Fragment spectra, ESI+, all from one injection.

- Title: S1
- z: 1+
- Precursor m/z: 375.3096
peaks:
[87.0434, 100] "C4H7O2+"
[71.0849, 5] "C5H11+"
[343.2632, 3]
[85.1007, 3]
Annotation: Ion formula probably C21H43O5+. Another ion of the same compound would help confirm this. (p = 0.75). RT 10.8 min.

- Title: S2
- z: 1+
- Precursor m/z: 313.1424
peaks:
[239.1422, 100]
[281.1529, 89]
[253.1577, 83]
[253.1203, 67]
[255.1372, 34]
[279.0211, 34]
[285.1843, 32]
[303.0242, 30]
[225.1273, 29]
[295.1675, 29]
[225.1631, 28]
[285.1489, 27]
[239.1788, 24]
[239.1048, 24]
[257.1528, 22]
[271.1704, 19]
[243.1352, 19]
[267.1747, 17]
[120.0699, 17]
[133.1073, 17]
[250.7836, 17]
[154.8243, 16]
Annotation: The ion is C19H21O4+. RT 9.8 min.

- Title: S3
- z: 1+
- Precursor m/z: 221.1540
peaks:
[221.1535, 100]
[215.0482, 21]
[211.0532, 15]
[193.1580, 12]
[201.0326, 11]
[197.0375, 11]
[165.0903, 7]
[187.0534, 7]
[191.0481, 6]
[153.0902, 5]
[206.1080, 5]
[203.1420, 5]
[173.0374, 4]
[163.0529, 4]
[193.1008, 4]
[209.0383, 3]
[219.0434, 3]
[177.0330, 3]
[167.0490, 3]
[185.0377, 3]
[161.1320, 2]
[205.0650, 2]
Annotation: The ion is C14H21O2+. A better scan would help confirm this. RT 9.7 min.

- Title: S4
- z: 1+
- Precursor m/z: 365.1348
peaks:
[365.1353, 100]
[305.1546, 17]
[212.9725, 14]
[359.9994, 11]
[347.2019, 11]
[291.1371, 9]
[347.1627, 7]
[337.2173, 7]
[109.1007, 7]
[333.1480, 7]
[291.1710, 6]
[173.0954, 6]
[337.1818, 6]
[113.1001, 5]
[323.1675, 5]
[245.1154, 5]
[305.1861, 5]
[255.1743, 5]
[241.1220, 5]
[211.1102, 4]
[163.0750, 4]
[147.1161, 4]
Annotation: Ion formula probably C20H22NaO5+. A better scan would help confirm this. RT 9.7 min.

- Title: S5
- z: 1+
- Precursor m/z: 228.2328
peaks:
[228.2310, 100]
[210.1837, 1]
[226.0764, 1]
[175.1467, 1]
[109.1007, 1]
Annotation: Ion formula probably C14H30NO+. A better scan would help confirm this. RT 10.1 min.

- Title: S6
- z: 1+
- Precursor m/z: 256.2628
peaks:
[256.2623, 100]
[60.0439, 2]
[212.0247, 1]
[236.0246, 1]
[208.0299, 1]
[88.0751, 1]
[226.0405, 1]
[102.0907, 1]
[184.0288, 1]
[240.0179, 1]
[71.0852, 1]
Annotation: The ion is C16H34NO+. A better scan would help confirm this. RT 10.7 min.

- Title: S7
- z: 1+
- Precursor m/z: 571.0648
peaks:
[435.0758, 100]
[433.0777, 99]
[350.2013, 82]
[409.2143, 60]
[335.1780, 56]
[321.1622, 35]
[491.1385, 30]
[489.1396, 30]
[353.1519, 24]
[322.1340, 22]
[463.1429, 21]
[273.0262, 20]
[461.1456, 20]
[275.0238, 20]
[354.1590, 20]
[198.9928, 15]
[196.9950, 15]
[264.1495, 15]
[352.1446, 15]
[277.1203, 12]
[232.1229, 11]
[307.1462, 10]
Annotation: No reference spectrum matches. No confident formula. RT 10.8 min.

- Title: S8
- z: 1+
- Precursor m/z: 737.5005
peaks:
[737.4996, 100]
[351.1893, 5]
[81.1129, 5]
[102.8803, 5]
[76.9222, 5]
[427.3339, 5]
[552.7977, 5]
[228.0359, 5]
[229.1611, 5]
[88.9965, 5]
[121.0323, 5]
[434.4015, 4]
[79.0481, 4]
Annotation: Ion formula probably C36H74NaO13+. Another ion of the same compound would help confirm this. RT 10.1 min.

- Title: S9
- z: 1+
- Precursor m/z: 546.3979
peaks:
[133.0851, 100]
[291.2307, 90] "C19H31O2+"
[89.0590, 82]
[247.2045, 56] "C17H27O+"
[165.0902, 39] "C10H13O2+"
[121.0640, 32] "C8H9O+"
[71.0849, 23] "C5H11+"
[177.1114, 23]
[209.1163, 20] "C12H17O3+"
[85.1006, 20] "C6H13+"
[147.0800, 16] "C10H11O+"
[149.0948, 9] "C10H13O+"
[130.0850, 6]
[107.0693, 6] "C4H11O3+"
[403.2338, 6]
[163.1105, 6] "C11H15O+"
[87.0435, 6] "C4H7O2+"
[57.0699, 5] "C4H9+"
[273.2187, 5]
[528.0060, 5]
[508.6769, 5]
[135.0792, 4]
Annotation: Tentatively CCCCCCCCCc1ccc(OCCOCCOCCOCCOCCOCCOCCO)cc1 or a related isomer (C29H52O8, [M+NH4]+). Likely class: Benzene and substituted derivatives. (p = 0.52). RT 10.0 min.
Possible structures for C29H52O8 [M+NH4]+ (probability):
- CCCCCCCCCc1ccc(OCCOCCOCCOCCOCCOCCOCCO)cc1 21%
- CCCCCCC(C)(C)c1ccc(OCCOCCOCCOCCOCCOCCOCCO)cc1 18%
- not listed 61%

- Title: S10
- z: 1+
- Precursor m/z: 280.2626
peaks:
[263.2358, 100] "C18H31O+"
[280.2621, 95] "precursor"
[245.2253, 80] "C18H29+"
[95.0849, 20] "C7H11+"
[109.1005, 17] "C8H13+"
[123.1163, 14] "C9H15+"
[149.1317, 13] "C11H17+"
[165.1626, 12] "C12H21+"
[161.1318, 12]
[97.1003, 12] "C7H13+"
[151.1472, 11] "C11H19+"
[114.0905, 11] "C6H12NO+"
[128.1064, 11] "C7H14NO+"
[175.1474, 10]
[135.1161, 10] "C10H15+"
[163.1473, 10] "C12H19+"
[147.1160, 9] "C11H15+"
[121.1007, 9] "C9H13+"
[81.0692, 9] "C6H9+"
[83.0852, 8] "C6H11+"
[142.1218, 8] "C8H16NO+"
[137.1314, 8] "C10H17+"
Annotation: Probably FA 18:2 amide, C18H33NO, as [M+H]+. (p = 0.81). RT 10.3 min.

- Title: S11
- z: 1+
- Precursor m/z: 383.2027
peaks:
[383.2022, 100] "precursor"
[327.1399, 14] "C14H24NaO7+"
[267.1191, 7] "C12H20NaO5+"
[281.1345, 4] "C13H22NaO5+"
[328.1435, 2]
[268.1225, 1]
[282.1378, 1]
[253.0668, 1]
Annotation: [M+Na]+ of C18H32O7, probably Tributyl citrate, CCCCOC(=O)CC(O)(CC(=O)OCCCC)C(=O)OCCCC. Likely class: Carboxylic acids and derivatives. (p = 0.86). RT 9.8 min.
Possible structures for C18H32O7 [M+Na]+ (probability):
- Tributyl citrate, CCCCOC(=O)CC(O)(CC(=O)OCCCC)C(=O)OCCCC 86%
- tris(2-methylpropyl) 2-hydroxypropane-1,2,3-tricarboxylate, CC(C)COC(=O)CC(O)(CC(=O)OCC(C)C)C(=O)OCC(C)C 6%
- not listed 8%

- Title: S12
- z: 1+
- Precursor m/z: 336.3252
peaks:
[319.2982, 100] "C22H39O+"
[336.3246, 83] "precursor"
[301.2878, 71] "C22H37+"
[109.1005, 27] "C8H13+"
[95.0849, 27] "C7H11+"
[97.1005, 20] "C7H13+"
[81.0693, 19] "C6H9+"
[123.1162, 19] "C9H15+"
[320.3014, 17]
[83.0850, 16] "C6H11+"
[135.1162, 15] "C10H15+"
[121.1006, 13] "C9H13+"
[111.1162, 13] "C8H15+"
[114.0907, 12] "C6H12NO+"
[149.1318, 12] "C11H17+"
[137.1319, 11] "C10H17+"
[161.1317, 11] "C12H17+"
[128.1063, 11] "C7H14NO+"
[302.2911, 10]
[175.1475, 10] "C13H19+"
[147.1164, 10] "C11H15+"
[133.1005, 9] "C10H13+"
Annotation: Tentatively the lipid FA 22:2 amide (C22H41NO, [M+H]+). (p = 0.62). RT 10.8 min.

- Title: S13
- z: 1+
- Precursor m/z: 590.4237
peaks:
[133.0852, 100]
[89.0590, 83]
[291.2303, 81] "C19H31O2+"
[247.2043, 56] "C17H27O+"
[165.0903, 33] "C10H13O2+"
[71.0849, 19] "C5H11+"
[121.0640, 19] "C8H9O+"
[177.1113, 19]
[147.0798, 17] "C10H11O+"
[462.3174, 16]
[85.1004, 15] "C6H13+"
[209.1159, 12] "C12H17O3+"
[87.0436, 11] "C4H7O2+"
[273.2198, 9] "C19H29O+"
[149.0952, 7] "C10H13O+"
[107.0695, 7] "C4H11O3+"
[131.0698, 6] "C6H11O3+"
[130.0856, 5]
[163.1112, 5] "C11H15O+"
[191.1059, 5] "C12H15O2+"
[193.1210, 4] "C12H17O2+"
[163.0755, 4]
Annotation: Tentatively CCCCCCCCCc1ccc(OCCOCCOCCOCCOCCOCCOCCOCCO)cc1 or a related isomer (C31H56O9, [M+NH4]+). Likely class: Phenol ethers. (p = 0.52). RT 10.0 min.
Possible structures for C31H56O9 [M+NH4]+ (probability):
- CCCCCCCCCc1ccc(OCCOCCOCCOCCOCCOCCOCCOCCO)cc1 30%
- CCCCCCC(C)(C)c1ccc(OCCOCCOCCOCCOCCOCCOCCOCCO)cc1 20%
- not listed 50%

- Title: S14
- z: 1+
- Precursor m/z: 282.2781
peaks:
[282.2781, 100] "precursor"
[247.2412, 40] "C18H31+"
[265.2516, 31] "C18H33O+"
[97.1006, 23] "C7H13+"
[83.0850, 17] "C6H11+"
[114.0908, 16] "C6H12NO+"
[135.1163, 15] "C10H15+"
[111.1163, 15] "C8H15+"
[149.1319, 14] "C11H17+"
[128.1064, 12] "C7H14NO+"
[95.0850, 12] "C7H11+"
[109.1006, 11] "C8H13+"
[100.0751, 10] "C5H10NO+"
[163.1476, 10]
[121.1006, 9] "C9H13+"
[81.0694, 9] "C6H9+"
[142.1221, 8] "C8H16NO+"
[69.0694, 8] "C5H9+"
[111.0799, 8] "C7H11O+"
[125.0956, 7] "C8H13O+"
[139.1112, 7] "C9H15O+"
[177.1630, 6]
Annotation: Tentatively the lipid FA 18:1 amide (C18H35NO, [M+H]+). (p = 0.51). RT 10.7 min.

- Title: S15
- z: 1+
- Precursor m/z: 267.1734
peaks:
[267.1731, 100] "precursor"
[109.0279, 6]
[225.1270, 6] "C16H17O+"
[239.1416, 5] "C17H19O+"
[207.1159, 5] "C16H15+"
[249.1622, 4] "C19H21+"
[249.1258, 4]
[233.0374, 4]
[211.1109, 3] "C15H15O+"
[249.1843, 3]
[261.0315, 3]
[225.0898, 2]
[221.1320, 2] "C17H17+"
[239.1042, 2]
[207.1004, 2]
[223.1470, 2] "C17H19+"
[243.0217, 2]
[209.1323, 2] "C16H17+"
[235.1096, 2]
[255.0221, 2]
[197.1307, 2] "C15H17+"
[239.1789, 2] "C18H23+"
Annotation: Ion formula probably C19H23O+. (p = 0.59). RT 9.7 min.

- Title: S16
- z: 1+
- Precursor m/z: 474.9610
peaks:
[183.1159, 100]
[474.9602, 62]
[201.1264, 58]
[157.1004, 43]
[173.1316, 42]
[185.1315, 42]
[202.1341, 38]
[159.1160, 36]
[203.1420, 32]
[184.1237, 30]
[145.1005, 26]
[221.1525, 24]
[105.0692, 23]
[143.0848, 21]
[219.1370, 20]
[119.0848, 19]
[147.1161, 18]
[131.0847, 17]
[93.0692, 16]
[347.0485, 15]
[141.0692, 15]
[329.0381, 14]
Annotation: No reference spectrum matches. No confident formula. Low-mass fragments fit 173.1316 C13H17+, 159.1160 C12H15+, 157.1004 C12H13+, 147.1161 C11H15+, 145.1005 C11H13+, 143.0848 C11H11+, 141.0692 C11H9+, 131.0847 C10H11+, 119.0848 C9H11+, 105.0692 C8H9+, 93.0692 C7H9+. RT 10.4 min.

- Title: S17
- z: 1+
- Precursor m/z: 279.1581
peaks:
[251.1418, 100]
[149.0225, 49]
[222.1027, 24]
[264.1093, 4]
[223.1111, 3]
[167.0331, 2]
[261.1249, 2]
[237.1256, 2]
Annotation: Likely formula C16H22O4 ([M+H]+, ion C16H23O4+). RT 9.8 min.

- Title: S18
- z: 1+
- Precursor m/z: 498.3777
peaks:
[186.1478, 100] "C10H20NO2+"
[174.1114, 75] "C8H16NO3+"
[279.2302, 52] "C18H31O2+"
[156.1010, 33] "C8H14NO2+"
[188.1270, 25] "C9H18NO3+"
[154.1216, 23] "C9H16NO+"
[128.1426, 19] "C8H18N+"
[189.1111, 16] "C9H17O4+"
[169.1214, 14] "C10H17O2+"
[324.2147, 11] "C18H30NO4+"
[139.0743, 10] "C8H11O2+"
[127.1109, 9] "C8H15O+"
[311.2557, 7] "C19H35O3+"
[266.2091, 6]
[261.2194, 6] "C18H29O+"
[109.1008, 6] "C8H13+"
[328.2823, 5] "C19H38NO3+"
[310.2721, 5] "C19H36NO2+"
[356.2422, 4] "C19H34NO5+"
[95.0846, 4] "C7H11+"
[123.1158, 4] "C9H15+"
[135.1153, 4]
Annotation: Likely formula C28H51NO6 ([M+H]+, ion C28H52NO6+). (p = 0.84). RT 10.1 min.

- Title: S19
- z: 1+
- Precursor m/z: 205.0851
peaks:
[205.0852, 100] "precursor"
[145.1005, 25]
[177.0898, 16] "C11H13O2+"
[159.1153, 14]
[163.0739, 13] "C10H11O2+"
[145.0633, 11] "C10H9O+"
[163.1105, 10]
[187.1100, 10]
[149.0948, 8] "C10H13O+"
[177.1251, 8]
[185.8881, 7]
[161.0939, 6]
[111.9271, 5]
[149.1312, 5]
Annotation: The ion is C12H13O3+. A better scan would help confirm this. (p = 0.95). RT 9.9 min.

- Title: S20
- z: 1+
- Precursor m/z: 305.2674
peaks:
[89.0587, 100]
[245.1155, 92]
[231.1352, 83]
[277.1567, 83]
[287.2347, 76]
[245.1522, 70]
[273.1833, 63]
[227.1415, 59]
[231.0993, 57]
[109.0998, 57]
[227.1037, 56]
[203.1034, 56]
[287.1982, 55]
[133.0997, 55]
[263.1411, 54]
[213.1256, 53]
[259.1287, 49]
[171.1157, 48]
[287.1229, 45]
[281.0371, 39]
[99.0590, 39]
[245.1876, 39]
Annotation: The ion is C17H37O4+. A better scan would help confirm this. RT 10.0 min.

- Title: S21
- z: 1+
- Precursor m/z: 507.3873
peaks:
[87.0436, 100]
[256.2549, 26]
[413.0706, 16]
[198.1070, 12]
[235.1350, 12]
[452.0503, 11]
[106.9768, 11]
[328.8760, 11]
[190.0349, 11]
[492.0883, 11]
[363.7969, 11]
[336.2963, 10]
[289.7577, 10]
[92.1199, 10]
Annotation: The ion is C27H55O8+. A better scan would help confirm this. RT 10.7 min.

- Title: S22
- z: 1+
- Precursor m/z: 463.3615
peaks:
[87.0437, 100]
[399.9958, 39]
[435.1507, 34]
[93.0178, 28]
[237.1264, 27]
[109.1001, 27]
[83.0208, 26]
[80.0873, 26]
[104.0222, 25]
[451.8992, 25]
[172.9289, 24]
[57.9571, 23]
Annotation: Ion formula probably C25H51O7+. A better scan would help confirm this. RT 10.7 min.

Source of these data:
Source given for the study: environmental samples
Mass spectrometer: Q Exactive
Study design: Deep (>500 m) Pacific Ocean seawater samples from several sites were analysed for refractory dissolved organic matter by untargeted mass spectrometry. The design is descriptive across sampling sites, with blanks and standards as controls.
Material: deep seawater dissolved organic matter
Setting: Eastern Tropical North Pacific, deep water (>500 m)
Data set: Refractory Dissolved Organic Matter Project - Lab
